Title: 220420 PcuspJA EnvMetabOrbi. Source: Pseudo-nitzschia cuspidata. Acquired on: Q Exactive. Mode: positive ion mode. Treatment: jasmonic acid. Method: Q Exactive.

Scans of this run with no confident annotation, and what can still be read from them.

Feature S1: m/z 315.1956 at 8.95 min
**VS (>50%)** 315.1957 [C20H27O3+ precursor], 265.1438, 187.1119 [C13H15O+], 167.0857 [C13H11+], 297.1678, 127.0755 [C7H11O2+], 215.1071 [C14H15O2+], 137.0963, 109.0649 [C7H9O+], 219.1381 [C14H19O2+ (C6H8O lost)]
**S (20-50%)** 135.0806 [C9H11O+], 145.1014 [C11H13+], 81.0701 [C6H9+], 161.0963 [C11H13O+]
Result: The ion is C20H27O3+.
Candidates for C20H26O3 [M+H]+, with the chance of each: 0.12 4-Oxoretinoic acid, CC(C=CC1=C(C)C(=O)CCC1(C)C)=CC=CC(C)=CC(=O)O; 0.88 not listed

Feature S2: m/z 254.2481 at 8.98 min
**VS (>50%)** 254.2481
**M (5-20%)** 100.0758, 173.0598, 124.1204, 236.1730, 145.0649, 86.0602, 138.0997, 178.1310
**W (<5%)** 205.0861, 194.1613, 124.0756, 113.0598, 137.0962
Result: Ion formula probably C16H32NO+. Possibly formed in the source.

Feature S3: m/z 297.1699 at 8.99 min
**VS (>50%)** 123.0806, 109.1013 [C8H13+], 187.1121 [C13H15O+], 163.1119 [C11H15O+], 95.0857 [C7H11+], 121.1013, 145.1013 [C11H13+], 159.1170 [C12H15+], 81.0701 [C6H9+], 119.0858 [C9H11+]
**S (20-50%)** 127.0756 [C7H11O2+], 205.1225 [C13H17O2+ (C3H8O3 lost)], 125.0963 [C8H13O+], 99.0806 [C6H11O+]
Result: Ion C16H25O5+, likely [M+H]+ of C16H24O5; structure open.

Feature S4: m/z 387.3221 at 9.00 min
**VS (>50%)** 115.0868 [C5H11N2O+]
**M (5-20%)** 369.3113 [C21H41N2O3+ (H2O lost)], 139.0756 [C8H11O2+], 351.3007 [C21H39N2O2+ (2 H2O lost)], 211.1331 [C12H19O3+], 123.0805, 116.0708 [C5H10NO2+], 97.0650 [C6H9O+], 137.0964, 121.1011, 387.3216 [C21H43N2O4+ precursor], 139.1118 [C9H15O+], 101.0598 [C5H9O2+], 95.0857 [C7H11+]
Result: Tentatively 3-hydroxyhexadecanoyl ornithine, CCCCCCCCCCCCCC(O)CC(=O)NC(CCCN)C(=O)O or a related isomer (C21H42N2O4, [M+H]+). Class: Carboxylic acids and derivatives.

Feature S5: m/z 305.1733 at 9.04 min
**VS (>50%)** 305.1734 [C16H26NaO4+ precursor]
**M (5-20%)** 245.1538 [C16H21O2+ (H5NaO2 lost)], 219.1383 [C14H19O2+ (C2H7NaO2 lost)], 263.1647 [C16H23O3+ (H3NaO lost)], 177.0913 [C11H13O2+], 163.0757 [C10H11O2+], 123.0805, 195.1019 [C11H15O3+], 121.1013, 109.1013 [C8H13+], 199.1695 [C12H23O2+], 247.1332, 93.0699 [C7H9+], 287.1650
Result: Ion formula probably C16H26NaO4+. This ion alone may not settle the call.

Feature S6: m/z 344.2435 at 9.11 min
**VS (>50%)** 267.1592 [C15H23O4+ (C3H11NO lost)], 109.1013 [C8H13+], 121.1013, 249.1484 [C15H21O3+ (C3H13NO2 lost)]
**S (20-50%)** 123.0806, 137.0599 [C8H9O2+], 308.1584, 107.0857 [C8H11+], 95.0857 [C7H11+], 149.0964 [C10H13O+], 277.1801 [C17H25O3+ (CH9NO2 lost)], 235.1698 [C15H23O2+], 281.1750 [C16H25O4+ (C2H9NO lost)], 291.1958 [C18H27O3+ (2 H2O + NH3 lost)]
Result: Ion formula probably C18H34NO5+.

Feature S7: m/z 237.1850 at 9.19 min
**VS (>50%)** 163.1120 [C11H15O+ (C4H10O lost)], 177.1277 [C12H17O+ (C3H8O lost)], 163.0756, 159.1171 [C12H15+ (C3H10O2 lost)], 205.1223, 121.1013
**S (20-50%)** 145.0651, 137.0963, 123.0805, 237.1848 [C15H25O2+ precursor], 135.1170 [C10H15+], 219.1746 [C15H23O+ (H2O lost)], 109.1015 [C8H13+], 161.1328 [C12H17+ (C3H8O2 lost)]
Result: Ion C15H25O2+, likely [M+H]+ of C15H24O2; structure open.

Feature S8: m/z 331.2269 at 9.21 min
**VS (>50%)** 98.9842, 187.1482 [C14H19+], 101.0598 [C5H9O2+], 129.0546 [C6H9O3+], 131.0856 [C10H11+]
**S (20-50%)** 117.0699 [C9H9+], 145.1013 [C11H13+], 331.2265 [C21H31O3+ precursor], 299.2008 [C20H27O2+ (CH4O lost)], 129.0699 [C10H9+], 91.0543 [C7H7+], 281.1902 [C20H25O+ (CH6O2 lost)], 263.1796 [C20H23+ (CH8O3 lost)], 143.0856 [C11H11+]
Result: The ion is C21H31O3+.

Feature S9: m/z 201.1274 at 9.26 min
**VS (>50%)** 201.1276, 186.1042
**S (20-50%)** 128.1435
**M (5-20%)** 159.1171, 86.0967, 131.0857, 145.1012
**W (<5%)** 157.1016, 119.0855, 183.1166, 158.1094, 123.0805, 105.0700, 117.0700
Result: Mass differences fit C2H2O to 159.1171. By mass alone: 159.1171 C12H15+, 157.1016 C12H13+, 145.1012 C11H13+, 131.0857 C10H11+, 128.1435 C8H18N+, 119.0855 C9H11+. No formula scored well. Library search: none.

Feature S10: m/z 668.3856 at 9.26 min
**VS (>50%)** 235.2060 [C16H27O+], 217.1955 [C16H25+]
**S (20-50%)** 309.2430 [C19H33O3+], 95.0856 [C7H11+], 81.0702 [C6H9+], 135.1171 [C10H15+], 121.1012, 109.1012 [C8H13+]
**M (5-20%)** 85.0286 [C4H5O2+], 145.0497 [C6H9O4+], 97.0285 [C5H5O2+], 137.1325 [C10H17+], 147.1170 [C11H15+], 123.1172 [C9H15+]
Result: Ion formula probably C31H58NO14+.

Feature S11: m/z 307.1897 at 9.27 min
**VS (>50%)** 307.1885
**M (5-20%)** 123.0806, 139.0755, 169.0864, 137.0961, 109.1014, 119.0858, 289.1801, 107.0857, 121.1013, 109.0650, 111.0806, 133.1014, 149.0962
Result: Mass differences fit H2O to 289.1801. Formula candidates: C18H27O4+ 0.86. Assuming C18H27O4+: fragments: 289.1801 C18H25O3+, 169.0864 C9H13O3+, 149.0962 C10H13O+, 139.0755 C8H11O2+, 119.0858 C9H11+, 111.0806 C7H11O+, 109.1014 C8H13+, 109.0650 C7H9O+, 107.0857 C8H11+. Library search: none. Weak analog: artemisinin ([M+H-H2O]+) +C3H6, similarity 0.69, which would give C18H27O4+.

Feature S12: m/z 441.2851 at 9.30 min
**VS (>50%)** 123.0806
**S (20-50%)** 169.0862 [C9H13O3+], 121.1013, 101.0599 [C5H9O2+]
**M (5-20%)** 267.1596 [C15H23O4+], 141.0912 [C8H13O2+], 139.0755 [C8H11O2+], 109.0650 [C7H9O+], 97.0649 [C6H9O+], 227.1277 [C12H19O4+], 109.1014 [C8H13+], 163.1122 [C11H15O+], 139.1118 [C9H15O+], 119.0857 [C9H11+]
Result: Ion C24H41O7+, likely [M+H]+ of C24H40O7; structure open.

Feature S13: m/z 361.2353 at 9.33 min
**VS (>50%)** 361.2362 [C20H34NaO4+ precursor]
**M (5-20%)** 343.2257 [C20H32NaO3+ (H2O lost)], 123.0806
**W (<5%)** 141.0910 [C8H13O2+], 107.0856 [C8H11+], 81.0701 [C6H9+], 105.0701 [C8H9+], 233.1534 [C15H21O2+], 135.0805 [C9H11O+], 119.0857 [C9H11+], 149.0963 [C10H13O+], 95.0858 [C7H11+], 97.0649 [C6H9O+], 109.0650 [C7H9O+]
Result: Ion formula probably C20H34NaO4+.

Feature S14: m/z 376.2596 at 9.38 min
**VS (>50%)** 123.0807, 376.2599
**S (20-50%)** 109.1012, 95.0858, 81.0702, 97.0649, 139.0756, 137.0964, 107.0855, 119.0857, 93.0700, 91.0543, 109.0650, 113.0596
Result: By mass alone: 139.0756 C8H11O2+, 119.0857 C9H11+, 113.0596 C6H9O2+, 109.1012 C8H13+, 109.0650 C7H9O+, 107.0855 C8H11+, 97.0649 C6H9O+, 95.0858 C7H11+, 93.0700 C7H9+, 91.0543 C7H7+, 81.0702 C6H9+. No formula scored well. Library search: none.

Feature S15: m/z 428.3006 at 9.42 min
**VS (>50%)** 123.0806, 97.0650 [C6H9O+], 101.0599 [C5H9O2+], 131.0856 [C10H11+], 117.0700 [C9H9+], 109.1013 [C8H13+], 139.0754 [C8H11O2+], 95.0857 [C7H11+], 93.0700 [C7H9+], 119.0857 [C9H11+], 121.1012
**S (20-50%)** 107.0857 [C8H11+], 129.0549 [C6H9O3+], 109.0649 [C7H9O+]
Result: Ion C23H42NO6+, likely [M+NH4]+ of C23H38O6; structure open.

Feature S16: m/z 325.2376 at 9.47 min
**VS (>50%)** 293.1750, 135.1169 [C10H15+], 265.1802 [C16H25O3+ (C3H8O lost)], 215.1797 [C16H23+], 121.1013, 233.1903 [C16H25O+ (C3H8O3 lost)], 149.1327 [C11H17+], 107.0856 [C8H11+], 93.0700 [C7H9+], 95.0856 [C7H11+], 81.0701 [C6H9+], 123.0804, 109.1013 [C8H13+]
**S (20-50%)** 167.1068 [C10H15O2+]
Result: The ion is C19H33O4+.

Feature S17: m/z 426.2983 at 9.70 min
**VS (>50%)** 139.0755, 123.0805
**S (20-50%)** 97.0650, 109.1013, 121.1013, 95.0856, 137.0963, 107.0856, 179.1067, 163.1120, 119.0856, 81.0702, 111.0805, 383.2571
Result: By mass alone: 163.1120 C11H15O+, 139.0755 C8H11O2+, 119.0856 C9H11+, 111.0805 C7H11O+, 109.1013 C8H13+, 107.0856 C8H11+, 97.0650 C6H9O+, 95.0856 C7H11+, 81.0702 C6H9+. Formula candidates: C20H45NO6P+ 0.23. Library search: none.

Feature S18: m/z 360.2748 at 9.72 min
**VS (>50%)** 175.1119 [C12H15O+], 153.0912 [C9H13O2+], 133.1013, 157.1014 [C12H13+], 91.0543 [C7H7+], 135.0805 [C9H11O+], 229.1590 [C16H21O+], 261.1852 [C17H25O2+ (C2H13NO3 lost)]
**S (20-50%)** 107.0856 [C8H11+], 185.1176 [C10H17O3+], 147.1169 [C11H15+], 161.0962 [C11H13O+], 123.0805, 131.0856 [C10H11+]
Result: Ion formula probably C19H38NO5+.

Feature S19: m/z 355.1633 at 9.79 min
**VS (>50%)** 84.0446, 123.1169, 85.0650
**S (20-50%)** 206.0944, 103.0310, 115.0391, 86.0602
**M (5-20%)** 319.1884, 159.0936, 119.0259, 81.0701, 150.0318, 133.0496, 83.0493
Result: By mass alone: 133.0496 C5H9O4+, 123.1169 C9H15+, 115.0391 C5H7O3+, 86.0602 C4H8NO+, 85.0650 C5H9O+, 84.0446 C4H6NO+, 83.0493 C5H7O+, 81.0701 C6H9+. No formula scored well. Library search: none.

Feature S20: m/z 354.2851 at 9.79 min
**VS (>50%)** 103.0755 [C5H11O2+]
**M (5-20%)** 123.0805, 109.1013 [C8H13+], 121.1012, 87.0442 [C4H7O2+], 95.0857 [C7H11+], 319.2277, 107.0857 [C8H11+], 93.0700 [C7H9+], 97.0649 [C6H9O+], 81.0701 [C6H9+], 133.1013, 139.0755 [C8H11O2+]
**W (<5%)** 251.1644
Result: Ion formula probably C17H40NO6+. The call may need more than this one scan.
Candidates for C17H36O6 [M+NH4]+, with the chance of each: 0.11 CCOCC(C)OCC(C)OCC(C)OCC(C)OCC(C)O; 0.03 CCOC(C)COC(C)COC(C)COC(C)COC(C)CO; 0.86 not listed

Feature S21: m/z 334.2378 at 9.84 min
**VS (>50%)** 253.1971, 117.0699 [C9H9+]
**S (20-50%)** 131.0857 [C10H11+], 299.2004 [C20H27O2+ (H2O + NH3 lost)], 91.0544 [C7H7+], 171.1170 [C13H15+], 95.0856 [C7H11+], 225.1642 [C17H21+], 119.0857 [C9H11+], 133.1012, 173.1328 [C13H17+], 81.0701 [C6H9+], 93.0700 [C7H9+], 145.1014 [C11H13+]
Result: Ion C20H32NO3+, likely [M+NH4]+ of C20H28O3; structure open.

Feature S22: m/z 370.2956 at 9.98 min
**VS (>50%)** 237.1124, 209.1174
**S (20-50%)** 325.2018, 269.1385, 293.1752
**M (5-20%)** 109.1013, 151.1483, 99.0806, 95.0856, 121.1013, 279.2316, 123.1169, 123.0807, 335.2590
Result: Ion C21H40NO4+, likely [M+NH4]+ of C21H36O4; structure open. Some main peaks are unassigned, so the spectrum may be mixed.

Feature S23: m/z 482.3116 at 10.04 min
**VS (>50%)** 131.0705 [C6H11O3+], 99.0442 [C5H7O2+]
**S (20-50%)** 101.0598 [C5H9O2+], 123.0806
**M (5-20%)** 129.0549 [C6H9O3+], 131.0851 [C10H11+], 119.0858 [C9H11+], 117.0699 [C9H9+], 121.1014, 187.1483 [C14H19+], 95.0856 [C7H11+], 109.1013 [C8H13+], 93.0701 [C7H9+], 129.0697 [C10H9+]
Result: Ion C26H44NO7+, likely [M+NH4]+ of C26H40O7; structure open.

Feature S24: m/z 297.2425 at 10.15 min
**VS (>50%)** 265.1802, 95.0856 [C7H11+], 109.1013 [C8H13+], 251.1796
**S (20-50%)** 121.1012, 99.0805 [C6H11O+], 81.0701 [C6H9+], 279.2321 [C18H31O2+ (H2O lost)], 107.0856 [C8H11+], 93.0700 [C7H9+], 123.1168 [C9H15+], 123.0805, 125.0598 [C7H9O2+], 149.1326 [C11H17+]
Result: Ion C18H33O3+, likely [M+H]+ of C18H32O3; structure open.

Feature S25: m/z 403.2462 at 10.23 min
**VS (>50%)** 403.2451 [C22H36NaO5+ precursor], 249.1280
**S (20-50%)** 123.0806, 264.1514, 121.1014, 109.1013 [C8H13+], 139.0755 [C8H11O2+]
**M (5-20%)** 95.0857 [C7H11+], 341.3596, 81.0702 [C6H9+], 107.0856 [C8H11+], 137.0963, 97.0648 [C6H9O+], 119.0857 [C9H11+]
Result: The ion is C22H36NaO5+. This ion alone may not settle the call.

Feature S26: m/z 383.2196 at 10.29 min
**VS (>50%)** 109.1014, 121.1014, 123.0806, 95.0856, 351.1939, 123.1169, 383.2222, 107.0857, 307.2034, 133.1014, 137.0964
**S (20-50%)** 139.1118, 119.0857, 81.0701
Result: Mass differences fit CH4O to 351.1939. Formula candidates: C17H36O7P+ 0.73; C22H32NaO4+ 0.12. If right, neutral C17H35O7P, [M+H]+. Assuming C17H36O7P+: fragments: 351.1939 C16H32O6P+, 307.2034 C15H32O4P+, 139.1118 C9H15O+, 123.1169 C9H15+, 119.0857 C9H11+, 109.1014 C8H13+, 107.0857 C8H11+, 95.0856 C7H11+, 81.0701 C6H9+. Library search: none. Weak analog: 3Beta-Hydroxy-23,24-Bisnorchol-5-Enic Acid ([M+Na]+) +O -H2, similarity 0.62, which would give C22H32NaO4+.

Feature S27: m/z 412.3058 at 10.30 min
**VS (>50%)** 317.2115 [C20H29O3+ (C3H13NO2 lost)], 335.2220 [C20H31O4+ (C3H11NO lost)]
**S (20-50%)** 163.0756 [C10H11O2+], 135.1170 [C10H15+]
**M (5-20%)** 217.1436 [C11H21O4+], 261.1852, 175.1119 [C12H15O+], 137.0962, 123.0805, 93.0700 [C7H9+], 107.0856 [C8H11+], 149.0963 [C10H13O+], 153.1275 [C10H17O+], 121.1013
Result: Ion C23H42NO5+, likely [M+NH4]+ of C23H38O5; structure open.

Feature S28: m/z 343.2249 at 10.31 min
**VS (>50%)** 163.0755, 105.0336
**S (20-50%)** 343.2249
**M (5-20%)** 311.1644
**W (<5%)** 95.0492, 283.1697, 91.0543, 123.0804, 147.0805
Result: Formula candidates: C20H32NaO3+ 0.20. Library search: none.

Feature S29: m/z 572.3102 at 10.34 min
**VS (>50%)** 274.2742 [C16H36NO2+]
**S (20-50%)** 237.2215 [C16H29O+], 311.2584 [C19H35O3+], 219.2110 [C16H27+], 121.1012
**M (5-20%)** 131.0856 [C10H11+], 81.0701 [C6H9+], 91.0543 [C7H7+], 135.1169 [C10H15+], 95.0856 [C7H11+], 117.0700 [C9H9+], 105.0700 [C8H9+], 169.1012 [C13H13+], 93.0700 [C7H9+]
Result: Ion formula probably C25H50NO11S+.
